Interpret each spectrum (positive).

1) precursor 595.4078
mz 84.0444 intensity 20 "C4H6NO+"
mz 86.0600 intensity 14 "C4H8NO+"
mz 103.0866 intensity 39 "C4H11N2O+"
mz 129.0658 intensity 24 "C5H9N2O2+"
mz 130.0499 intensity 34 "C5H8NO3+"
mz 147.0764 intensity 42 "C5H11N2O3+"
mz 157.0971 intensity 22 "C7H13N2O2+"
mz 214.1185 intensity 53 "C9H16N3O3+"
mz 215.1026 intensity 15 "C9H15N2O4+"
mz 232.1291 intensity 100 "C9H18N3O4+"
mz 255.0652 intensity 29 "C15H11O4+"
mz 265.2527 intensity 16 "C18H33O+"
mz 293.2474 intensity 62 "C19H33O2+"
mz 346.2738 intensity 28 "C22H36NO2+"
-> Likely formula C31H54N4O7 ([M+H]+, ion C31H55N4O7+). Retention time: 394 s.

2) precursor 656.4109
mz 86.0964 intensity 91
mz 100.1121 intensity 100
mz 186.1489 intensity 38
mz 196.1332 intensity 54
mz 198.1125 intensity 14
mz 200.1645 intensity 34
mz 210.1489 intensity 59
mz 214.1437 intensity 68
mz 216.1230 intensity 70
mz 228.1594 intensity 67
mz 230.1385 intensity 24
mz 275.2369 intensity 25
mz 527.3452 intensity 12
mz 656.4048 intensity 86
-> Tentative formulas, best first: C33H58N3O10+, score 0.67. If right, neutral C33H57N3O10, [M+H]+. If C33H58N3O10+: fragment formulas: 275.2369 C19H31O+, 230.1385 C11H20NO4+, 228.1594 C12H22NO3+, 216.1230 C10H18NO4+, 214.1437 C11H20NO3+, 210.1489 C12H20NO2+, 200.1645 C11H22NO2+, 198.1125 C10H16NO3+, 196.1332 C11H18NO2+, 186.1489 C10H20NO2+, 100.1121 C6H14N+, 86.0964 C5H12N+. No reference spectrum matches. Retention time: 394 s.

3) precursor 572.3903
mz 86.0964 intensity 84 "C5H12N+"
mz 100.1121 intensity 100 "C6H14N+"
mz 186.1489 intensity 37 "C10H20NO2+"
mz 200.1645 intensity 39 "C11H22NO2+"
mz 214.1437 intensity 75 "C11H20NO3+"
mz 228.1594 intensity 70 "C12H22NO3+"
mz 229.1626 intensity 4
-> Likely formula C29H53N3O8 ([M+H]+, ion C29H54N3O8+). Likely class: Peptidomimetics. Retention time: 396 s.

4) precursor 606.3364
mz 147.0764 intensity 1 "C5H11N2O3+"
mz 177.0885 intensity 1 "C9H14NaO2+"
mz 218.1150 intensity 2 "C11H17NNaO2+"
mz 232.1291 intensity 2 "C9H18N3O4+"
mz 280.1155 intensity 5 "C12H19NNaO5+"
mz 298.1260 intensity 1 "C12H21NNaO6+"
mz 303.2316 intensity 1 "C20H31O2+"
mz 308.1467 intensity 9
mz 326.1574 intensity 1 "C14H25NNaO6+"
mz 356.2580 intensity 1 "C23H34NO2+"
mz 421.2315 intensity 1
mz 493.2519 intensity 10 "C23H38N2NaO8+ loss of C6H11NO"
mz 494.2553 intensity 1
mz 606.3358 intensity 100 "C29H49N3NaO9+ (precursor)"
-> Tentative composition C29H49N3NaO9+. Likely class: Peptidomimetics. Retention time: 396 s.
Ranked candidates for C29H49N3O9 [M+Na]+: CC1OC(=O)C(C(C)C)N(C)C(=O)C(C)OC(=O)C(C(C)C)N(C)C(=O)C(C(C)C)OC(=O)C(C(C)C)N(C)C1=O (0.14); CCC(C)C1C(=O)OC(C)C(=O)N(C)C(C(C)CC)C(=O)OC(C)C(=O)N(C)C(C(C)CC)C(=O)OCC(=O)N1C (0.12); CCC(C)C1NC(=O)COC(=O)C(CC(C)C)N(C)C(=O)C(C(C)C)OC(=O)C(C)(C)NC(=O)C(C(C)C)OC1=O (in silico) (0.03); none of these (0.71)

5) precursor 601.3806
mz 86.0964 intensity 27 "C5H12N+"
mz 158.1175 intensity 30 "C8H16NO2+"
mz 168.1019 intensity 100 "C9H14NO2+"
mz 182.1176 intensity 8 "C10H16NO2+"
mz 186.1125 intensity 58 "C9H16NO3+"
mz 186.1483 intensity 9 "C10H20NO2+"
mz 196.1332 intensity 43 "C11H18NO2+"
mz 214.1438 intensity 27 "C11H20NO3+"
mz 258.1337 intensity 15 "C12H20NO5+"
mz 286.1648 intensity 14 "C14H24NO5+"
mz 399.2486 intensity 6 "C20H35N2O6+"
mz 471.2699 intensity 14 "C23H39N2O8+ loss of C6H14N2O"
mz 584.3537 intensity 35 "C29H50N3O9+ loss of NH3"
mz 585.3569 intensity 7
-> Tentatively CC1OC(=O)C(C(C)C)N(C)C(=O)C(C)OC(=O)C(C(C)C)N(C)C(=O)C(C(C)C)OC(=O)C(C(C)C)N(C)C1=O or a related isomer (C29H49N3O9, [M+NH4]+). Likely class: Peptidomimetics. Retention time: 396 s.
Ranked candidates for C29H49N3O9 [M+NH4]+: CC1OC(=O)C(C(C)C)N(C)C(=O)C(C)OC(=O)C(C(C)C)N(C)C(=O)C(C(C)C)OC(=O)C(C(C)C)N(C)C1=O (0.18); none of these (0.82)

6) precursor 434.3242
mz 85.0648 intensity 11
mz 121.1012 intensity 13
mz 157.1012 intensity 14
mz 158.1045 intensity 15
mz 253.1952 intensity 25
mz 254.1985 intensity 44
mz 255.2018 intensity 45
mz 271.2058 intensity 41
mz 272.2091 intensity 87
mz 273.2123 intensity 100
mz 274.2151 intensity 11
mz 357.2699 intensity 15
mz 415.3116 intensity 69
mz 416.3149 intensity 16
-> Small ions: 157.1012 C12H13+, 121.1012 C9H13+, 85.0648 C5H9O+. Formula: undetermined. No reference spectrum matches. Retention time: 398 s.

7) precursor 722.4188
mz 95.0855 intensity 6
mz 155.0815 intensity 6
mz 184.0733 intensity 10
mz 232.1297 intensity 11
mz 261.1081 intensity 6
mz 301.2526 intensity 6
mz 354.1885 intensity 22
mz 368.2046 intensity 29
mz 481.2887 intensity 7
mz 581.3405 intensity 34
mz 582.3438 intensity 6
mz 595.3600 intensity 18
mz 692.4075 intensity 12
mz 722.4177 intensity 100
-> Losses from the precursor: CH2O to 692.4075. Small ions: 155.0815 C7H11N2O2+, 95.0855 C7H11+. Formula: undetermined. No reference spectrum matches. Retention time: 398 s.

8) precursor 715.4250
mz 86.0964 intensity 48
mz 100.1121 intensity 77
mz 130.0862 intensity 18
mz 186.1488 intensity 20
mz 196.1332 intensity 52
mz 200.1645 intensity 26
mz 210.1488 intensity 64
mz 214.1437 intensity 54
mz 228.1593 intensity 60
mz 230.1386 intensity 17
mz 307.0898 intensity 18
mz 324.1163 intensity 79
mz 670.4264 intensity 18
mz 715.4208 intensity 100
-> Small ions: 130.0862 C6H12NO2+, 100.1121 C6H14N+, 86.0964 C5H12N+. Commonly read as 86.0964 (leucine or isoleucine immonium), though other structures fit. Formula: undetermined. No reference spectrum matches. Retention time: 398 s.

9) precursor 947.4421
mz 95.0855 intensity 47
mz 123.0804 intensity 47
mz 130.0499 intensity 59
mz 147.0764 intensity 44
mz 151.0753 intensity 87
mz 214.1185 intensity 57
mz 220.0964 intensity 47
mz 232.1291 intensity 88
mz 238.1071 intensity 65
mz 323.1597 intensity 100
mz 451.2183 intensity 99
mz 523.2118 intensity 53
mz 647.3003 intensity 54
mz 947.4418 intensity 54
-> Small ions: 147.0764 C5H11N2O3+, 130.0499 C5H8NO3+, 123.0804 C8H11O+, 95.0855 C7H11+. Formula: undetermined. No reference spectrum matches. Retention time: 399 s.

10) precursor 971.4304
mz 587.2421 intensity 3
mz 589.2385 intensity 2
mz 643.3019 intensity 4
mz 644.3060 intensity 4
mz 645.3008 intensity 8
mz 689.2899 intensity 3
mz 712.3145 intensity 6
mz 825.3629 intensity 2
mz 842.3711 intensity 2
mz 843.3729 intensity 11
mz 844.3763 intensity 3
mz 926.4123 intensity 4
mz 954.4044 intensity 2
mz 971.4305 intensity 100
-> Losses from the precursor: NH3 to 954.4044, CH3NO to 926.4123. Formula: undetermined. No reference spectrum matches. Retention time: 400 s.

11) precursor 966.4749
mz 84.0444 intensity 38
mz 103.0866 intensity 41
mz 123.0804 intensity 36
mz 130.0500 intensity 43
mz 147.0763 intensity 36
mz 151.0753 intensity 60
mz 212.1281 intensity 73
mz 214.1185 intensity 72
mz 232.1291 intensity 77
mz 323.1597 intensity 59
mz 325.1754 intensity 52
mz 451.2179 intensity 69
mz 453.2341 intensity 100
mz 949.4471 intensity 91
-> Losses from the precursor: NH3 to 949.4471. Small ions: 147.0763 C5H11N2O3+, 130.0500 C5H8NO3+, 123.0804 C8H11O+, 103.0866 C4H11N2O+, 84.0444 C4H6NO+. Commonly read as 84.0444 (glutamate or glutamine fragment), though other structures fit. Formula: undetermined. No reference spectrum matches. Retention time: 400 s.

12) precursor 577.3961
mz 57.0702 intensity 27 "C4H9+"
mz 69.0336 intensity 35 "C4H5O+"
mz 84.0444 intensity 31 "C4H6NO+"
mz 89.0597 intensity 33
mz 95.0855 intensity 32 "C7H11+"
mz 101.0710 intensity 28 "C4H9N2O+"
mz 130.0499 intensity 63 "C5H8NO3+"
mz 147.0764 intensity 73 "C5H11N2O3+"
mz 155.0815 intensity 100 "C7H11N2O2+"
mz 172.1080 intensity 27 "C7H14N3O2+"
mz 232.1292 intensity 86 "C9H18N3O4+"
mz 346.2737 intensity 37 "C22H36NO2+"
mz 431.3267 intensity 34 "C26H43N2O3+ loss of C5H10N2O3"
mz 577.3972 intensity 50 "C31H53N4O6+ (precursor)"
-> Likely formula C31H52N4O6 ([M+H]+, ion C31H53N4O6+). Retention time: 400 s.

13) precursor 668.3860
mz 86.0964 intensity 4 "C5H12N+"
mz 100.1121 intensity 3 "C6H14N+"
mz 182.1177 intensity 4 "C10H16NO2+"
mz 196.1333 intensity 6 "C11H18NO2+"
mz 210.1126 intensity 4 "C11H16NO3+"
mz 210.1484 intensity 2 "C12H20NO2+"
mz 221.0533 intensity 4 "C8H10N2NaO4+"
mz 277.1157 intensity 5 "C12H18N2NaO4+"
mz 364.1112 intensity 4
mz 420.1741 intensity 4 "C18H27N3NaO7+"
mz 525.3298 intensity 26 "C29H46N2NaO5+ loss of C6H9NO3"
mz 526.3333 intensity 5
mz 539.3457 intensity 3 "C30H48N2NaO5+ loss of C5H7NO3"
mz 668.3889 intensity 100 "C35H55N3NaO8+ (precursor)"
-> Likely formula C35H55N3O8 ([M+Na]+, ion C35H55N3NaO8+). Another ion of the same compound would help confirm this. Retention time: 401 s.

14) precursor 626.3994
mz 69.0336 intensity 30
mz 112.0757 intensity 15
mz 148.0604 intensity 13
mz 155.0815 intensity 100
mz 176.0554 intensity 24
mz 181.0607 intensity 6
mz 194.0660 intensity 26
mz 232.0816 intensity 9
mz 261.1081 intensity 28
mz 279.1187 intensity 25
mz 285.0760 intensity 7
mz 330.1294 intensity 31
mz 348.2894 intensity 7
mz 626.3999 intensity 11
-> Small ions: 155.0815 C7H11N2O2+, 112.0757 C6H10NO+, 69.0336 C4H5O+. Formula: undetermined. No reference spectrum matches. Retention time: 401 s.

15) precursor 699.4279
mz 86.0964 intensity 8 "C5H12N+"
mz 100.1121 intensity 63 "C6H14N+"
mz 196.1334 intensity 6 "C11H18NO2+"
mz 200.1646 intensity 21 "C11H22NO2+"
mz 210.1490 intensity 14 "C12H20NO2+"
mz 228.1595 intensity 42 "C12H22NO3+"
mz 240.1594 intensity 7 "C13H22NO3+"
mz 253.1160 intensity 5 "C10H18N2NaO4+"
mz 307.1268 intensity 6 "C13H20N2NaO5+"
mz 324.1164 intensity 14 "C12H19N3NaO6+"
mz 435.1848 intensity 42 "C18H28N4NaO7+"
mz 553.3619 intensity 5
mz 571.3718 intensity 10
mz 699.4290 intensity 100 "C36H60N4NaO8+ (precursor)"
-> Tentative composition C36H60N4NaO8+. Another ion of the same compound would help confirm this. Retention time: 403 s.

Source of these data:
Organism or sample type: Alternaria
Acquired on: Q Exactive
Study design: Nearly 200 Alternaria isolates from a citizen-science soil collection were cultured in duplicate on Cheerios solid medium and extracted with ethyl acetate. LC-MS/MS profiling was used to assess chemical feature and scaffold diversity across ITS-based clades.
Material: fungal culture extract
Method: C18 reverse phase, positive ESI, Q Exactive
Time: 3 weeks
Extract: ethyl acetate
Dataset: Chemical and Genetic Fungal Diversity
